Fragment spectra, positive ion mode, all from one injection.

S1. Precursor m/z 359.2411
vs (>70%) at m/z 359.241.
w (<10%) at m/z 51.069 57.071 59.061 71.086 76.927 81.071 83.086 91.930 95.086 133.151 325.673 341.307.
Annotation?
Ion formula C17H36NaO6+; adduct and structure open. Another ion of the same compound would help confirm this. Eluted at 499 s.

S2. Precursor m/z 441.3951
vs (>70%) at m/z 59.061.
s (30-70%) at m/z 57.071 [C4H9+] 71.086 [C5H11+].
m (10-30%) at m/z 91.932 101.060 [C5H9O2+] 111.045 [C6H7O2+] 129.055 [C6H9O3+] 147.065 [C6H11O4+].
w (<10%) at m/z 83.050 [C5H7O+] 85.012 85.102 [C6H13+] 102.128 241.179 258.062 305.134.
Best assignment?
Likely formula C27H52O4 ([M+H]+, ion C27H53O4+). Class: Fatty Acyls. (p = 0.89). Eluted at 499 s.
Chance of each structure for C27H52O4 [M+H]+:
- CCCCCCCCCCCCCOC(=O)CCCCC(=O)OCCCCCCCC (in silico), p=14%
- other, p=86%

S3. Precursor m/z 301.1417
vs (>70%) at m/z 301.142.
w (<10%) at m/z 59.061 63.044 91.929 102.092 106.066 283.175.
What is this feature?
Fragments with one fitting formula: 106.066 C7H8N+, 63.044 C2H7O2+, 59.061 C2H7N2+. Formula: undetermined. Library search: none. Eluted at 497 s.

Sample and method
Mass spectrometer: Q-Exactive
Preparation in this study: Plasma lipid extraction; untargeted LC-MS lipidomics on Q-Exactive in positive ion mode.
Run type: pooled QC
Study: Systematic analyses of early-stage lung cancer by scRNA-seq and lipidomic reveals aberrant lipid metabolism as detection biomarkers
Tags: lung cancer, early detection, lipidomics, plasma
